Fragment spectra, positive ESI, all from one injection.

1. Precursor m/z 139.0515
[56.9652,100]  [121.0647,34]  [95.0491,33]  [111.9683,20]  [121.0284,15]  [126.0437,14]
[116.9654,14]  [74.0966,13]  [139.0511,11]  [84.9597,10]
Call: Unknown. Eluted at 1.3 min.

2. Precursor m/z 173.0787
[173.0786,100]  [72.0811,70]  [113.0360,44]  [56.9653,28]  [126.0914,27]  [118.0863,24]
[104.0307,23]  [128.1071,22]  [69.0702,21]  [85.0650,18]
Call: Unassigned. Eluted at 1.7 min.

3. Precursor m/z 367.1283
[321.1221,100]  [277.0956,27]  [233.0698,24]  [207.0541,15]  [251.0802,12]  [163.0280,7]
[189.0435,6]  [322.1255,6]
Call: Losses from the precursor: CH2O2 to 321.1221. Ranked ion formulas (unconfirmed): C12H23N4O7S+, score 0.14. Eluted at 1.6 min.

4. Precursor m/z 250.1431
[250.1437,100](C14H20NO3+ (precursor))  [105.0700,80](C8H9+ (C6H11NO3 lost))  [134.0964,26](C9H12N+ (C5H8O3 lost))  [232.9281,23]  [87.0442,16](C4H7O2+ (C10H13NO lost))  [84.9599,16]
[114.0549,15](C5H8NO2+ (C9H12O lost))  [226.9548,14]  [208.9427,10]  [56.9654,10]
Call: Tentative composition C14H20NO3+. Estimated probability 0.63. Eluted at 1.6 min.

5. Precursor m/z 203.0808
[127.0502,100](C5H7N2O2+ (C6H4 lost))  [203.0812,54](C11H11N2O2+ (precursor))  [132.1019,30]  [86.0965,29]  [121.0284,22](C7H5O2+ (C4H6N2 lost))  [83.0605,14](C4H7N2+ (C7H4O2 lost))
[84.9598,11]  [56.9653,7]  [184.1332,7]  [157.1335,5]
Call: Tentative composition C11H11N2O2+. This spectrum alone may not be enough to confirm it. Estimated probability 0.62. Eluted at 1.3 min.
Chance of each structure for C11H10N2O2 [M+H]+: (4-hydroxyphenyl)-(1-methylimidazol-2-yl)methanone, Cn1ccnc1C(=O)c1ccc(O)cc1 (10%); 3-(furan-2-yl)-1-(1-methylimidazol-2-yl)prop-2-en-1-one, Cn1ccnc1C(=O)C=Cc1ccco1 (5%); something else (85%)

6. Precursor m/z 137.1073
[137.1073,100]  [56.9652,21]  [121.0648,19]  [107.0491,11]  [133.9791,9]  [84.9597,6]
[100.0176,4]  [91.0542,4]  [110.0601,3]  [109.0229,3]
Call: Tentative composition C8H13N2+. Another ion of the same compound would help confirm this. Eluted at 1.3 min.

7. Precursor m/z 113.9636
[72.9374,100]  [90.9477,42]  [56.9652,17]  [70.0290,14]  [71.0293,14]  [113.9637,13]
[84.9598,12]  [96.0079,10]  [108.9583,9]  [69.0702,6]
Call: Probably not a sample metabolite as such: iron adduct ion, FeC2H4NO+. Estimated probability 0.97. Eluted at 1.5 min.

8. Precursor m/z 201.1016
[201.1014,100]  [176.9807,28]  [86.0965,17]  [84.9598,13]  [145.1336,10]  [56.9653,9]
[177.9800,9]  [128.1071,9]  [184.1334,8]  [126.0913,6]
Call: Tentative composition C12H13N2O+. Possibly formed in the source. Eluted at 1.4 min.

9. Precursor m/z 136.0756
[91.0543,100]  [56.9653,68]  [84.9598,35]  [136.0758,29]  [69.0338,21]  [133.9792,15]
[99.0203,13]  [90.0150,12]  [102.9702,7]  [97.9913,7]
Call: The ion is C8H10NO+. Eluted at 1.5 min.

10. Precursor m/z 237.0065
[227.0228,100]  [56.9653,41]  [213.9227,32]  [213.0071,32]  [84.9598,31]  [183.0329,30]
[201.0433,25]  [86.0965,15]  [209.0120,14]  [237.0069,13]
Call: Probably not a sample metabolite as such: calcium adduct ion, CaC9H9O5+. Estimated probability 0.50. Eluted at 1.2 min.

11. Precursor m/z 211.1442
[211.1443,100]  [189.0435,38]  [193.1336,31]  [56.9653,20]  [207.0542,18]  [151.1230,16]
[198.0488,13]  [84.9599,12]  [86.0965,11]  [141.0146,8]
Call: The ion is C11H19N2O2+. Eluted at 1.7 min.

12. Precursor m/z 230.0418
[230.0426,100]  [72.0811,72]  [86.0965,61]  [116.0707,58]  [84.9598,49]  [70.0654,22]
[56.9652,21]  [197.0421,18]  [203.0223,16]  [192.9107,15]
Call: The ion is C10H9NNaO4+. Another ion of the same compound would help confirm this. Some main peaks are unassigned, so the spectrum may be mixed. Eluted at 1.3 min.

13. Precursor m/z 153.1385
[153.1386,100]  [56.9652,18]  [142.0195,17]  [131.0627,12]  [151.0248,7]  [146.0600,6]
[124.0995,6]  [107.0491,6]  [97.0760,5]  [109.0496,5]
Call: The ion is C9H17N2+. A better scan would help confirm this. Eluted at 1.3 min.

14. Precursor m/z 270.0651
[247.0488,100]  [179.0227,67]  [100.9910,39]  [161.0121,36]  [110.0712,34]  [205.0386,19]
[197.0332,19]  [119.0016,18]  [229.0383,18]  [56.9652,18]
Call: Probably not a sample metabolite as such: calcium adduct ion, CaC10H16NO5+. Estimated probability 0.91. Eluted at 1.5 min.

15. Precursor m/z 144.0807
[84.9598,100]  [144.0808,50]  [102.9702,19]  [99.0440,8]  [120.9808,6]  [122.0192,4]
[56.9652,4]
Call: Tentative composition C10H10N+. Some main peaks are unassigned, so the spectrum may be mixed. Eluted at 1.3 min.

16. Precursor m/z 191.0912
[87.0441,100](C4H7O2+ (C4H8O3 lost))  [146.0602,16]  [105.0546,16](C4H9O3+ (C4H6O2 lost))  [69.0338,12](C4H5O+ (C4H10O4 lost))  [84.9598,10]  [56.9653,10]
[162.0550,9]  [163.0281,5]  [163.0581,4]
Call: C8H15O5+; most likely C8H14O5 as [M+H]+. No structure assigned. A better scan would help confirm this. Estimated probability 0.75. Eluted at 1.4 min.

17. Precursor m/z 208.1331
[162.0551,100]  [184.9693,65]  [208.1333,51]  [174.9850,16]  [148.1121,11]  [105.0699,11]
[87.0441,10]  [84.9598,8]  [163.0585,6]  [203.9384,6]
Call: The ion is C12H18NO2+. A better scan would help confirm this. Some main peaks are unassigned, so the spectrum may be mixed. Eluted at 1.6 min.

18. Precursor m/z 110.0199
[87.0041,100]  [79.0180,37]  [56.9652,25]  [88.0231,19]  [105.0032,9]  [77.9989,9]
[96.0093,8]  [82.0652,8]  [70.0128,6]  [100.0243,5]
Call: No confident match or formula. Eluted at 1.3 min.

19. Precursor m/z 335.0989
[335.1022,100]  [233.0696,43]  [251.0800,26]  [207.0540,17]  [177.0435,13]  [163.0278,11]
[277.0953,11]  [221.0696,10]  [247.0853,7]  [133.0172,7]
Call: Reads as metal adduct ion. Estimated probability 0.61. Eluted at 1.5 min.

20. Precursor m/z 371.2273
[89.0598,100](C4H9O2+ (*CCOCCO))  [133.0861,49]  [177.1122,12](C8H17O4+ (*CCOCCOCCOCCO))  [103.0389,12](C4H7O3+)  [74.0967,8]  [87.0441,7](C4H7O2+)
[147.0649,5](C6H11O4+)  [352.8719,4]  [283.1746,4](C12H27O7+ (*OCCOCCOCCOCCOCCOCCO))
Call: Likely Octaethylene glycol, OCCOCCOCCOCCOCCOCCOCCOCCO (C16H34O9, [M+H]+). Class: Organooxygen compounds. Estimated probability 0.88. Eluted at 1.7 min.
Chance of each structure for C16H34O9 [M+H]+: Octaethylene glycol, OCCOCCOCCOCCOCCOCCOCCOCCO (88%); something else (12%)

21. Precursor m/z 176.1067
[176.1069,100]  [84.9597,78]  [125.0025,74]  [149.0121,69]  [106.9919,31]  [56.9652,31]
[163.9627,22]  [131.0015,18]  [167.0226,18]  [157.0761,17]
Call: Tentative composition C11H14NO+. A better scan would help confirm this. Some main peaks are unassigned, so the spectrum may be mixed. Eluted at 1.4 min.

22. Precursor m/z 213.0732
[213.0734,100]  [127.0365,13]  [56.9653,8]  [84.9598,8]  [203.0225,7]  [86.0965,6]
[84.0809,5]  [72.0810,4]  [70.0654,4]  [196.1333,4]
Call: Low-mass fragments fit 70.0654 C4H8N+. Eluted at 1.4 min.

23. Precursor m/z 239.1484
[89.0597,100](C4H9O2+ (*CCOCCO))  [133.0859,40]  [217.0385,28]  [84.9598,10]  [235.0488,9]  [199.0277,8]
[136.0757,7]  [239.1472,5](C10H23O6+ (precursor))  [220.0967,5]  [234.9610,4]
Call: Likely pentaethylene glycol, OCCOCCOCCOCCOCCO (C10H22O6, [M+H]+). Class: Organooxygen compounds. Estimated probability 0.82. Eluted at 1.6 min.
Chance of each structure for C10H22O6 [M+H]+: pentaethylene glycol, OCCOCCOCCOCCOCCO (82%); something else (18%)

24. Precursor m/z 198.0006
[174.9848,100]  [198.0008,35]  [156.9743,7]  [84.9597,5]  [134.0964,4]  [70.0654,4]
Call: Probably not a sample metabolite as such: calcium adduct ion, CaC5H8N3OS+. Estimated probability 0.62. Eluted at 1.4 min.

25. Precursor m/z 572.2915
[276.1438,100](C12H22NO6+)  [258.1335,43](C12H20NO5+)  [230.1387,26](C11H20NO4+)  [143.0698,20](C7H11O3+)  [85.0285,19](C4H5O2+)  [248.1486,18](C11H22NO5+)
[132.1022,16](C6H14NO2+)  [86.0967,13](C5H12N+)  [97.0286,12](C5H5O2+)  [210.1125,10](C11H16NO3+)
Call: Tentative composition C24H46NO14+. Estimated probability 0.75. Eluted at 1.7 min.

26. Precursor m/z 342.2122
[103.0390,100](C4H7O3+)  [297.1538,70](C12H25O8+ (C2H7N lost))  [89.0597,70](C4H9O2+)  [133.0860,41]  [87.0441,26](C4H7O2+)  [131.0703,25](C6H11O3+)
[177.1121,24](C8H17O4+ (C6H15NO4 lost))  [175.0965,15](C8H15O4+ (C6H17NO4 lost))  [269.1592,14](C11H25O7+ (C3H7NO lost))  [251.1486,13](C11H23O6+ (C3H9NO2 lost))
Call: [M+NH4]+ of C14H28O8; a weak lead is CCOC(=O)COCCOCCOCCOCCOCCO or something close to it. Estimated probability 0.51. Eluted at 1.5 min.
Chance of each structure for C14H28O8 [M+NH4]+: CCOC(=O)COCCOCCOCCOCCOCCO (42%); something else (58%)

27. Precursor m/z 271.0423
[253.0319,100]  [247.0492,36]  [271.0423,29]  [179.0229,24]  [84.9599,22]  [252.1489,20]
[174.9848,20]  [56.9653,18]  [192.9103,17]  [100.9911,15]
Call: C9H12NaO8+; most likely C9H12O8 as [M+Na]+. No structure assigned. Some main peaks are unassigned, so the spectrum may be mixed. Eluted at 1.7 min.

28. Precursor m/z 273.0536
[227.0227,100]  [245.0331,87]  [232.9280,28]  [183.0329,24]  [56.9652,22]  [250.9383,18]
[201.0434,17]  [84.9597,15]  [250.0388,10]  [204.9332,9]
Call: Unassigned. Eluted at 1.3 min.

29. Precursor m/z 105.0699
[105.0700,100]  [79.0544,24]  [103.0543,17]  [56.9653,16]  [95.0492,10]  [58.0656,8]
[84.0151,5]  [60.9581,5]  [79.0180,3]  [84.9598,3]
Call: The ion is C8H9+. Eluted at 1.7 min.

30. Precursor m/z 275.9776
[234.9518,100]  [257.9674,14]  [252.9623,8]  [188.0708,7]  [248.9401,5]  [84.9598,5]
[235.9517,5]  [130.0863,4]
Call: Reads as inorganic or metal-containing ion. Estimated probability 0.80. Eluted at 1.7 min.

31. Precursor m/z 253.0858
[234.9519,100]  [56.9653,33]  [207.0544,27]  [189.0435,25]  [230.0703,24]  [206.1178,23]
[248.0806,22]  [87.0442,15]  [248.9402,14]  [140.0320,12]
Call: Probably not a sample metabolite as such: calcium adduct ion, CaC10H17N2O3+. Estimated probability 0.61. Eluted at 1.7 min.

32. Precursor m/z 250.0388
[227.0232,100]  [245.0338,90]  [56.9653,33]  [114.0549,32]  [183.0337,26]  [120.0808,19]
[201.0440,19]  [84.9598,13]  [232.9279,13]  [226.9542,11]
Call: Reads as metal adduct ion. Estimated probability 0.54. Eluted at 1.3 min.

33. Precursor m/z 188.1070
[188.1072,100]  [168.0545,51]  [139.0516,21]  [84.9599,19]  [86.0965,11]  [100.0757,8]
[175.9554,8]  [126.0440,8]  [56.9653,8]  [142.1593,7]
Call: Tentative composition C12H14NO+. A better scan would help confirm this. Eluted at 1.6 min.

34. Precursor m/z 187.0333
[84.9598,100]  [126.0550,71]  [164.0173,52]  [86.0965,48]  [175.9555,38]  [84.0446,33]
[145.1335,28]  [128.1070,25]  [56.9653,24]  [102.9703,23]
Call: Low-mass fragments fit 84.0446 C4H6NO+. Eluted at 1.7 min.

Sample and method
Sample origin: Homo sapiens
Acquired on: Q Exactive
Study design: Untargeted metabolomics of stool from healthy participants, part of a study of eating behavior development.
Run details: material: stool; extract: ethanol-water (9:1); method: C18 RP-UHPLC, Q Exactive, positive mode; clinical group: healthy
Dataset: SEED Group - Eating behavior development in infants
